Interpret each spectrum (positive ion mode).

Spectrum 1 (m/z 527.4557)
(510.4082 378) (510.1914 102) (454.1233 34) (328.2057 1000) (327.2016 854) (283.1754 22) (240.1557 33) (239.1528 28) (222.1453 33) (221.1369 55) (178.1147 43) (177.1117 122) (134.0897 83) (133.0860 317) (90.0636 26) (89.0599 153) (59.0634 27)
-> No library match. No formula scored well. Fragments with one fitting formula: 133.0860 C6H13O3+, 89.0599 C4H9O2+. Often a marker: 133.0860 (polyethylene glycol unit), 89.0599 (polyethylene glycol unit); isomers are possible. Retention 1.9 min.

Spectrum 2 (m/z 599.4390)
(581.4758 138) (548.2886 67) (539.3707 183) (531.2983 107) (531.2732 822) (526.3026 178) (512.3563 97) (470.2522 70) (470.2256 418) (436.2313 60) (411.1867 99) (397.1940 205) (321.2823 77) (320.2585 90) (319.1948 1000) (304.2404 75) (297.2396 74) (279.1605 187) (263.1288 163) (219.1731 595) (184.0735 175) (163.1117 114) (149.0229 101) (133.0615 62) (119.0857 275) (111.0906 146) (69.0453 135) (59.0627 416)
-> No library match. No formula scored well. Fragments with one fitting formula: 119.0857 C9H11+, 69.0453 C3H5N2+. Retention 2.0 min.

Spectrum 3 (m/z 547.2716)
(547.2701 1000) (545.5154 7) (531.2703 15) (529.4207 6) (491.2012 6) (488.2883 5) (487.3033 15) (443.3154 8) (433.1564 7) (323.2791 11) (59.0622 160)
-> Best ion formula, uncertain: C25H45N2O7P2+. This ion alone may not settle the call. Retention 2.0 min.

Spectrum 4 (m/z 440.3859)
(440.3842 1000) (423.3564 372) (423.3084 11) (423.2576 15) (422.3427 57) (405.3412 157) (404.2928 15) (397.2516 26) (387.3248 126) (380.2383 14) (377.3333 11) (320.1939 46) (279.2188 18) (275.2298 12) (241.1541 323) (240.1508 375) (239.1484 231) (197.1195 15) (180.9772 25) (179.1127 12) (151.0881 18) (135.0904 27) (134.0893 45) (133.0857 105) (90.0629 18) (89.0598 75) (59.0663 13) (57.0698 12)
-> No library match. No formula scored well. Precursor loses NH3 to 423.3564. Fragments with one fitting formula: 89.0598 C4H9O2+. Often a marker: 89.0598 (polyethylene glycol unit); isomers are possible. Retention 2.1 min.

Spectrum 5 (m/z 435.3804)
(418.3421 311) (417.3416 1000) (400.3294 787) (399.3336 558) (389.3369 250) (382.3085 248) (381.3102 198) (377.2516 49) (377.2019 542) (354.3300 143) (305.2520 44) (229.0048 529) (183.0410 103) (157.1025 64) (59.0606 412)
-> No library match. No formula scored well. Precursor loses C2H6O to 389.3369. Fragments with one fitting formula: 59.0606 C2H7N2+. Retention 2.3 min.

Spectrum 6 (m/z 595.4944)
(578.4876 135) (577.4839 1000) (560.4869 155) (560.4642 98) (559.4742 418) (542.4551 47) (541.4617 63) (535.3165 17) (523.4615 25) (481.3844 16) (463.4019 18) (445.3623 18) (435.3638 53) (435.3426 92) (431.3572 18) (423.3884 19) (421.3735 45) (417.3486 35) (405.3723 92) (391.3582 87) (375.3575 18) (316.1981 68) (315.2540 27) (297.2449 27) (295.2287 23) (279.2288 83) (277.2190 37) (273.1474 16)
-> Likely formula C36H66O6 ([M+H]+, ion C36H67O6+). (p = 0.84). Retention 2.5 min.
Peak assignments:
- 577.4839 C36H65O5+ loss of H2O
- 559.4742 C36H63O4+ loss of 2 H2O
- 541.4617 C36H61O3+ loss of 3 H2O
- 405.3723 C27H49O2+
- 391.3582 C26H47O2+

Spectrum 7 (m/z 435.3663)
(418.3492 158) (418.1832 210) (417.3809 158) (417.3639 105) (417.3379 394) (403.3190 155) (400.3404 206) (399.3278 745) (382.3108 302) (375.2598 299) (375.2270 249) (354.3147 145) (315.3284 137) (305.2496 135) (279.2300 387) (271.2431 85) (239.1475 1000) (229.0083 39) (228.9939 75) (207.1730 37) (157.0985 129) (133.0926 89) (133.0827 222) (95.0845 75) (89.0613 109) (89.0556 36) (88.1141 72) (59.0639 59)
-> Best ion formula, uncertain: C24H51O6+. This spectrum alone may not be enough to confirm it. Retention 2.5 min.

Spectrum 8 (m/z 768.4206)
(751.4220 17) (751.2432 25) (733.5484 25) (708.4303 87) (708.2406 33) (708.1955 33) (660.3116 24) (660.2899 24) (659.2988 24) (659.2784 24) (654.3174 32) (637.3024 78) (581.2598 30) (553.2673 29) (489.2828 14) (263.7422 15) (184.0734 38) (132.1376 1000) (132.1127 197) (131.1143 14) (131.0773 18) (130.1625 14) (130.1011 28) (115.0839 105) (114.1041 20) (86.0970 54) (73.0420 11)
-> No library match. No formula scored well. Fragments with one fitting formula: 132.1376 C7H18NO+, 132.1127 C5H14N3O+, 86.0970 C5H12N+. Retention 2.7 min.

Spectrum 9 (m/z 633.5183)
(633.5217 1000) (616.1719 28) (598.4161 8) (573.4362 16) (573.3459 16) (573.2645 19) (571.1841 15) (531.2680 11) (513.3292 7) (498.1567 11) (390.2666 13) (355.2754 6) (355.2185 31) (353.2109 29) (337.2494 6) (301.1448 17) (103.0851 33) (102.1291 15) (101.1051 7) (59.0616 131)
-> Best ion formula, uncertain: C38H69N2O5+. This ion alone may not settle the call. Retention 2.8 min.

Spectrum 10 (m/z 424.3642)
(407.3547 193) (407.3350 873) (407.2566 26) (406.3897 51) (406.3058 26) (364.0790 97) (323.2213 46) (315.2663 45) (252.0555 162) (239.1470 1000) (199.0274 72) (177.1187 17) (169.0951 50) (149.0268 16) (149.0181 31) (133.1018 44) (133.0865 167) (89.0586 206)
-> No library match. No formula scored well. Precursor loses NH3 to 407.3350. Fragments with one fitting formula: 133.0865 C6H13O3+, 89.0586 C4H9O2+. Often a marker: 133.0865 (polyethylene glycol unit), 89.0586 (polyethylene glycol unit); isomers are possible. Retention 2.8 min.

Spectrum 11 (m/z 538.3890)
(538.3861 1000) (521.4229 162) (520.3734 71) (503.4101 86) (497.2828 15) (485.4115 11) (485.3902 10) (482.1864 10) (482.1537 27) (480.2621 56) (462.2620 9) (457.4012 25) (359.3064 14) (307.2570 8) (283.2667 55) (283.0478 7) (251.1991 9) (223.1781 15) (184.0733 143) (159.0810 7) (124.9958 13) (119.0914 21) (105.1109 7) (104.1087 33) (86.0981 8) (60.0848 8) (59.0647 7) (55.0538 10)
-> The ion is C27H57NO7P+. This scan alone may not settle the call. Retention 2.9 min.

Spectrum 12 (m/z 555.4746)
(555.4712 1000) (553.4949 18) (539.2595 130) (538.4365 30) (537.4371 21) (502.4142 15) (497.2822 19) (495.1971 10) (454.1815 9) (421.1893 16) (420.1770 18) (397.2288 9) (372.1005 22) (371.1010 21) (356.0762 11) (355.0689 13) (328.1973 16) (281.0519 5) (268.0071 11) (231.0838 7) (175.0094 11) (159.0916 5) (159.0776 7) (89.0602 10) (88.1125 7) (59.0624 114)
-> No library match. No formula scored well. Fragments with one fitting formula: 89.0602 C4H9O2+, 88.1125 C5H14N+. Retention 2.9 min.

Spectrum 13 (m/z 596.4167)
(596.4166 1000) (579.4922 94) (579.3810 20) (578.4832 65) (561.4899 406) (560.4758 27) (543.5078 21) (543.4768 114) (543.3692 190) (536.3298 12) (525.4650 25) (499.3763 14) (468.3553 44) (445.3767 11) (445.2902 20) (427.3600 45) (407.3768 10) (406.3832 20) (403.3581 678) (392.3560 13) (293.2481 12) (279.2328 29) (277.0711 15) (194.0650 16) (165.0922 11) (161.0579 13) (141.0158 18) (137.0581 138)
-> Best ion formula, uncertain: C33H58NO8+. This scan alone may not settle the call. (p = 0.68). Retention 2.9 min.
Peak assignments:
- 596.4166 precursor
- 543.3692 C33H51O6+ loss of 2 H2O + NH3
- 403.3581 C27H47O2+
- 279.2328 C18H31O2+

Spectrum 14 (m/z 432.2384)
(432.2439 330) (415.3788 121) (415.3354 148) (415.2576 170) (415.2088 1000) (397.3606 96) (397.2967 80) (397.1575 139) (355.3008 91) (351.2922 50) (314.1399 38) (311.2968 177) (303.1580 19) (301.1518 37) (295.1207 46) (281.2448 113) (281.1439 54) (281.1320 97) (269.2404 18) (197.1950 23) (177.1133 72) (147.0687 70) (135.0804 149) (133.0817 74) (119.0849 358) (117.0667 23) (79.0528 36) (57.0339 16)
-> Best ion formula, uncertain: C24H34NO6+. This spectrum alone may not be enough to confirm it. (p = 0.53). Retention 2.9 min.
Peak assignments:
- 415.2088 C24H31O6+ loss of NH3
- 135.0804 C9H11O+
- 119.0849 C9H11+

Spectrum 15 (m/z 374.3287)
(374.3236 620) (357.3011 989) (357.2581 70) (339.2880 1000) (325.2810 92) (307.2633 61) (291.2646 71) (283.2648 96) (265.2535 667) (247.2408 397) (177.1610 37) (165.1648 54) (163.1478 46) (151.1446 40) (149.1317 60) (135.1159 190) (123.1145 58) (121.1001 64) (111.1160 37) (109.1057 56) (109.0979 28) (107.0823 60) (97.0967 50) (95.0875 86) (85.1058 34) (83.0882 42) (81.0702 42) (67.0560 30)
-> Likely the lipid MG 18:1 (C21H40O4, [M+NH4]+). (p = 0.90). Retention 2.9 min.
Peak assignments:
- 374.3236 precursor
- 357.3011 C21H41O4+ loss of NH3
- 339.2880 C21H39O3+ loss of H2O + NH3
- 307.2633 C20H35O2+ loss of CH9NO2
- 265.2535 C18H33O+
- 247.2408 C18H31+
- 163.1478 C12H19+
- 149.1317 C11H17+
- 135.1159 C10H15+
- 121.1001 C9H13+
- 81.0702 C6H9+

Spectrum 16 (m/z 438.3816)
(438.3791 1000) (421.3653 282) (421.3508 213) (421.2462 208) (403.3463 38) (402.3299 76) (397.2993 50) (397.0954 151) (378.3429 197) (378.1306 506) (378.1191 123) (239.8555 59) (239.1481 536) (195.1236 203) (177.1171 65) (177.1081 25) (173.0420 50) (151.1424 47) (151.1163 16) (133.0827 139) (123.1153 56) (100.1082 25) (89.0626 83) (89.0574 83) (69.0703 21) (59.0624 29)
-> Best ion formula, uncertain: C23H52NO6+. This spectrum alone may not be enough to confirm it. Retention 2.9 min.

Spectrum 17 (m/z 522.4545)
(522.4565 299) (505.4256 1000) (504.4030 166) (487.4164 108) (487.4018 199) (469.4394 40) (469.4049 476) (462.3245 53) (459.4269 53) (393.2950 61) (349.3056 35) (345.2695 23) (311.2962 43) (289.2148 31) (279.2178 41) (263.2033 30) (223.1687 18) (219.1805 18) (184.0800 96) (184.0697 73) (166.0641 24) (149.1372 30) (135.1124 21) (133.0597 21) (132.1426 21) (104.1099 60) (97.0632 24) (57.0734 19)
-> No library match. Ranked ion formulas (unconfirmed): C32H60NO4+, score 0.64. If right, neutral C32H56O4, [M+NH4]+. Assuming C32H60NO4+: fragment formulas: 505.4256 C32H57O4+, 487.4164 C32H55O3+, 469.4049 C32H53O2+. Precursor loses NH3 to 505.4256, H2O + NH3 to 487.4164. Retention 3.0 min.

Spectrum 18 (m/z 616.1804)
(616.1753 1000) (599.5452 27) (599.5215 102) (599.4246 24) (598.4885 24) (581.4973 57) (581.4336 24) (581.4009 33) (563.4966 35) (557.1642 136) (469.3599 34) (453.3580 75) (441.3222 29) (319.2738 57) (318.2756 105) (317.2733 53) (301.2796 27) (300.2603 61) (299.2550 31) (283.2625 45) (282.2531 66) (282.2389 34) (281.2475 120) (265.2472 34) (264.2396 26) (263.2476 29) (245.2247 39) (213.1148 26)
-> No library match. No formula scored well. Retention 3.0 min.

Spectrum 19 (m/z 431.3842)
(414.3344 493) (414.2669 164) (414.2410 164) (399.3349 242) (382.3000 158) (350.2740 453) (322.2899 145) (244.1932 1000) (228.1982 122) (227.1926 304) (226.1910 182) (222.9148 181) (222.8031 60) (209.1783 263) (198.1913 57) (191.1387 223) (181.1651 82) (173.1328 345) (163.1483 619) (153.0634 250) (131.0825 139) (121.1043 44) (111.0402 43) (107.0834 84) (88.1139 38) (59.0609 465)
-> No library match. No formula scored well. Fragments with one fitting formula: 173.1328 C13H17+, 163.1483 C12H19+, 59.0609 C2H7N2+. Retention 3.0 min.

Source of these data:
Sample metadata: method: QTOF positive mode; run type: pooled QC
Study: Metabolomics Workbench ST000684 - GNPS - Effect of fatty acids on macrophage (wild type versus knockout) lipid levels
